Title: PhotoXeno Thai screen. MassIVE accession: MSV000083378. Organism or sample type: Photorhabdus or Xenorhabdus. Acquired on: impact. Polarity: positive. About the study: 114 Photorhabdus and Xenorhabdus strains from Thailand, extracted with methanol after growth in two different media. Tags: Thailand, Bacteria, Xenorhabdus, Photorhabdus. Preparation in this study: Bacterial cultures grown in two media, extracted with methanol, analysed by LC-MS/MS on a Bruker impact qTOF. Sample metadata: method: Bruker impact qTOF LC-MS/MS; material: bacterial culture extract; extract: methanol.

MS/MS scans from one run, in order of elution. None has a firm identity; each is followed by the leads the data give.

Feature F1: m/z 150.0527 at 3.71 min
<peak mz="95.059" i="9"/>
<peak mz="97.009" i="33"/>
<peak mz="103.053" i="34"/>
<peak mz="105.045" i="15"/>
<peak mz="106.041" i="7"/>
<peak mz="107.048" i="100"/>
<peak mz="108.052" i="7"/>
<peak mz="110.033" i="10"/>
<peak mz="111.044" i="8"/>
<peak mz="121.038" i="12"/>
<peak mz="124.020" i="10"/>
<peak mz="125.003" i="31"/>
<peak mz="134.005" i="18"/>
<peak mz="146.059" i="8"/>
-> The ion is C8H8NO2+. A better scan would help confirm this.

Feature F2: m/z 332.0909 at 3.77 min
<peak mz="167.060" i="20"/>
<peak mz="169.089" i="50"/>
<peak mz="194.096" i="100"/> "C14H12N+"
<peak mz="195.100" i="24"/>
<peak mz="196.076" i="29"/>
<peak mz="208.076" i="55"/>
<peak mz="213.079" i="21"/>
<peak mz="214.087" i="24"/>
<peak mz="220.077" i="33"/>
<peak mz="238.085" i="27"/> "C15H12NO2+ loss of C2H6O2S"
<peak mz="240.102" i="36"/>
<peak mz="266.082" i="23"/>
<peak mz="286.088" i="24"/> "C16H16NO2S+ loss of CH2O2"
<peak mz="332.095" i="84"/> "precursor"
-> Tentative composition C17H18NO4S+. (p = 0.57)

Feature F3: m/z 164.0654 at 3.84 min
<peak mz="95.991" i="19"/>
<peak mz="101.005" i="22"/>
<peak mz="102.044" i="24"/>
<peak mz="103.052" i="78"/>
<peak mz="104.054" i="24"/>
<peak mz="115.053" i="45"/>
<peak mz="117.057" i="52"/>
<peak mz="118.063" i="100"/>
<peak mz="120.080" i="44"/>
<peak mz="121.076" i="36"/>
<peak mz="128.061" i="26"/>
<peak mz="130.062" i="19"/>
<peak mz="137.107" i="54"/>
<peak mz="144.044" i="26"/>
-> Not annotated.

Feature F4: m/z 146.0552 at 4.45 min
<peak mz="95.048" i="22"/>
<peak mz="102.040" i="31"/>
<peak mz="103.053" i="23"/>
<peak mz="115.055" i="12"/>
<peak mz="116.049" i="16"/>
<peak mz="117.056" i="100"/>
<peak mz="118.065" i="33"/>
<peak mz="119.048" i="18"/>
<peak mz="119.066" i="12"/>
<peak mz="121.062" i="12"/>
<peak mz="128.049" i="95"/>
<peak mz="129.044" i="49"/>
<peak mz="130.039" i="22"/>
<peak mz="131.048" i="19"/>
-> Not annotated.

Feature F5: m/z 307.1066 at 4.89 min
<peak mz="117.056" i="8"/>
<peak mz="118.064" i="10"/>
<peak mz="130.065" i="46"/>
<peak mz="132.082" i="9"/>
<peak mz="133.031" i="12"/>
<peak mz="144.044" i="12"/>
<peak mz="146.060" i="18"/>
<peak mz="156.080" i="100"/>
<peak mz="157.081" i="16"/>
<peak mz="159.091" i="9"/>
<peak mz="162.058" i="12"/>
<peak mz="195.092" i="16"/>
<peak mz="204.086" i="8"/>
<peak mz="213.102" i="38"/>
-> Reads as calcium adduct ion (CaC17H19N2O+). (p = 0.54)

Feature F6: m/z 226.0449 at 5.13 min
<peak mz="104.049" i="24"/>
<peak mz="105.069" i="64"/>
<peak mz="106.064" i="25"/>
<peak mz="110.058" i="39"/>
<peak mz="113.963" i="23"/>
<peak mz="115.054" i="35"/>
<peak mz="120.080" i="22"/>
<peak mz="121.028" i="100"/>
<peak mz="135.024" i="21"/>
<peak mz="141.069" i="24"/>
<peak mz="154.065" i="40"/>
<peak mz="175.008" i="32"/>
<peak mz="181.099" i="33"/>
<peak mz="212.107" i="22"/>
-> Not annotated.

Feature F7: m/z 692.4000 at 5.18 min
<peak mz="99.043" i="30"/> "C5H7O2+"
<peak mz="99.090" i="16"/>
<peak mz="111.044" i="17"/> "C6H7O2+"
<peak mz="125.057" i="16"/> "C7H9O2+"
<peak mz="129.100" i="15"/>
<peak mz="133.085" i="100"/> "C6H13O3+"
<peak mz="155.069" i="29"/> "C8H11O3+"
<peak mz="173.078" i="22"/> "C8H13O4+"
<peak mz="177.113" i="28"/>
<peak mz="198.081" i="15"/>
<peak mz="305.157" i="20"/> "C14H25O7+"
<peak mz="675.383" i="54"/> "C30H59O16+ loss of NH3"
<peak mz="676.380" i="22"/>
<peak mz="692.397" i="21"/> "precursor"
-> Tentative composition C30H62NO16+. Another ion of the same compound would help confirm this. (p = 0.57)

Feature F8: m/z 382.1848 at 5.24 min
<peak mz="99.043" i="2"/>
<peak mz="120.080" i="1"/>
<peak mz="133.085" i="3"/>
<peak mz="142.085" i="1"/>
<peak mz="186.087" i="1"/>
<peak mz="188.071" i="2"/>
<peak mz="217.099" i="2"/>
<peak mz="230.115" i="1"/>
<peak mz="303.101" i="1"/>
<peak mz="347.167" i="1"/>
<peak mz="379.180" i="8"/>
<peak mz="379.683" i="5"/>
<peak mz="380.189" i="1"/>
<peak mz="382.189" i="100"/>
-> Tentative composition C19H28NO7+. A better scan would help confirm this.
